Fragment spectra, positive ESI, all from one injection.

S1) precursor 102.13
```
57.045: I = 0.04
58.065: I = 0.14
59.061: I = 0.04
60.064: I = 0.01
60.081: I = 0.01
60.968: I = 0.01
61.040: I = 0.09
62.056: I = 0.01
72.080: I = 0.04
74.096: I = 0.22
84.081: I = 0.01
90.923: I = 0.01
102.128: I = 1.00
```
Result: Not annotated. Observed at 8.8 min.

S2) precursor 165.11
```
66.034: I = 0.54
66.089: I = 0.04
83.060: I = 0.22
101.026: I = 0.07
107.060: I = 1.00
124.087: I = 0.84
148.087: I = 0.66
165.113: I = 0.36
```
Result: Low-mass fragments fit 83.060 C4H7N2+. Observed at 8.8 min.

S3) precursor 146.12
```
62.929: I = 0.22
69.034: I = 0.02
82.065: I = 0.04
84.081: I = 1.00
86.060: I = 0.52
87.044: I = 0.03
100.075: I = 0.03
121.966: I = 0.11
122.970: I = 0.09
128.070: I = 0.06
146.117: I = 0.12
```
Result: No confident match or formula. Observed at 8.8 min.

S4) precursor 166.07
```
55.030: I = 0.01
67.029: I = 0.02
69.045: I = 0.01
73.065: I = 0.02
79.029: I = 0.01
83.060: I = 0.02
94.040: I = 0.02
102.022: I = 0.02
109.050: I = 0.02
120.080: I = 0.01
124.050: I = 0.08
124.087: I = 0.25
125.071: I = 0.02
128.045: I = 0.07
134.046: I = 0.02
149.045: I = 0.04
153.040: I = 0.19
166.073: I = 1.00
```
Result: Low-mass fragments fit 83.060 C4H7N2+, 69.045 C3H5N2+, 67.029 C3H3N2+. Observed at 8.7 min.

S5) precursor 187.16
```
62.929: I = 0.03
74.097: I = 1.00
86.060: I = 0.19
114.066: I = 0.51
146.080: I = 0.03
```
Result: Unknown. Observed at 8.8 min.

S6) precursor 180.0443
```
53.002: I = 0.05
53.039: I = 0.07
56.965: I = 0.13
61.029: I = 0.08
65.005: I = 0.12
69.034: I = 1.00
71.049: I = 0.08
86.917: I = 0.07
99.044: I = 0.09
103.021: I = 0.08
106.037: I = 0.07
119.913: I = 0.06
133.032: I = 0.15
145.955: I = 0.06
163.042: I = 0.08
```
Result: Reads as calcium adduct ion (CaC6H10N3O+). A better scan would help confirm this. (p = 0.88). Observed at 8.8 min.

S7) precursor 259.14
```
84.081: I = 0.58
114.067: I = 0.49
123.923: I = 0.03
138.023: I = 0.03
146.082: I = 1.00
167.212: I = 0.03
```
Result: Low-mass fragments fit 114.067 C4H8N3O+, 84.081 C5H10N+. Commonly read as 84.081 (lysine or pipecolate immonium), though other structures fit. Observed at 8.8 min.

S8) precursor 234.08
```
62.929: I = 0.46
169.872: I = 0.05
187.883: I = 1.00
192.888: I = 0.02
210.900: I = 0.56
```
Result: Reads as inorganic or metal-containing ion. (p = 0.80). Observed at 8.7 min.

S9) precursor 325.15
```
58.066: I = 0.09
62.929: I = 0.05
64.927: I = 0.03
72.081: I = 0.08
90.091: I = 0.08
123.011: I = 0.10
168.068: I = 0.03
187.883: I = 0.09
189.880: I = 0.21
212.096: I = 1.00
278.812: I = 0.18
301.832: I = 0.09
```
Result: Low-mass fragments fit 90.091 C4H12NO+, 72.081 C4H10N+, 58.066 C3H8N+. Observed at 8.8 min.

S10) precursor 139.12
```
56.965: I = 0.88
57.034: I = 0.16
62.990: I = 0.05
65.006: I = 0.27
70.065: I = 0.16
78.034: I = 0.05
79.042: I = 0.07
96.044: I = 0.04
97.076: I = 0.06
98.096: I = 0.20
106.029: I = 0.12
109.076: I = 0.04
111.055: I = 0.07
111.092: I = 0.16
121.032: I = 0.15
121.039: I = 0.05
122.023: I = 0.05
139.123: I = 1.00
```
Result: No annotation. Observed at 8.7 min.

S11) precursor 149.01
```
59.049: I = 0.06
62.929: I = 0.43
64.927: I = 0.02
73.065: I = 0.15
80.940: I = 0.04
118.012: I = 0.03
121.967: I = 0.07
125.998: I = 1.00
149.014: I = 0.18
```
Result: No confident match or formula. Observed at 8.7 min.

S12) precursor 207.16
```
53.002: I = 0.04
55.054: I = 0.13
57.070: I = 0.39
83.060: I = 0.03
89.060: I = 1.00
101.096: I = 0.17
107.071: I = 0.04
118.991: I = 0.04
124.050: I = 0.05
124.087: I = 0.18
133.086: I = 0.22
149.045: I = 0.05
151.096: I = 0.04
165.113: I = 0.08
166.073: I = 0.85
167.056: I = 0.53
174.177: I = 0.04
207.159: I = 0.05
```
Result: Low-mass fragments fit 165.113 C8H13N4+, 133.086 C6H13O3+, 124.087 C6H10N3+, 101.096 C6H13O+, 89.060 C4H9O2+, 57.070 C4H9+. Commonly read as 133.086 (polyethylene glycol unit), 89.060 (polyethylene glycol unit), though other structures fit. Observed at 8.8 min.

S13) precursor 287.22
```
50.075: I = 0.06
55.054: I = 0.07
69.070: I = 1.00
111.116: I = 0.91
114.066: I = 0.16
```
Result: Low-mass fragments fit 111.116 C8H15+, 69.070 C5H9+, 55.054 C4H7+. Observed at 8.8 min.

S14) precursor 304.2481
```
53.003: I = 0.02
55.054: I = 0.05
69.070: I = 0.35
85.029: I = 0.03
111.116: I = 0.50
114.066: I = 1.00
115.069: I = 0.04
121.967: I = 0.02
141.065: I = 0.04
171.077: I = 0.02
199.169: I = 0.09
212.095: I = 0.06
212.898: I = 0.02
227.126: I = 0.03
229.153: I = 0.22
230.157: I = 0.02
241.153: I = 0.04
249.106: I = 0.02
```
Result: Low-mass fragments fit 111.116 C8H15+, 69.070 C5H9+, 55.054 C4H7+. Observed at 8.8 min.

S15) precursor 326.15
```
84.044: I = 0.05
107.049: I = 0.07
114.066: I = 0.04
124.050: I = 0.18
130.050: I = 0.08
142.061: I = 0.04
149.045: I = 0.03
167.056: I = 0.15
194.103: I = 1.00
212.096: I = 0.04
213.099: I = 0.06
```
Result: Low-mass fragments fit 130.050 C5H8NO3+, 84.044 C4H6NO+. Observed at 8.8 min.

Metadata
Source: Homo sapiens
Acquired on: Q Exactive
Preparation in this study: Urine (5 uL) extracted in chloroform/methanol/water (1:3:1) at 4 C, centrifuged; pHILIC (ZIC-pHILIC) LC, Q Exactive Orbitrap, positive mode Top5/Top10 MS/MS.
This injection: method: pHILIC, Q Exactive, positive mode MS/MS; extract: chloroform/methanol/water (1:3:1); material: urine; clinical group: resistant hypertension patients; smoking: NonSmoker
Dataset: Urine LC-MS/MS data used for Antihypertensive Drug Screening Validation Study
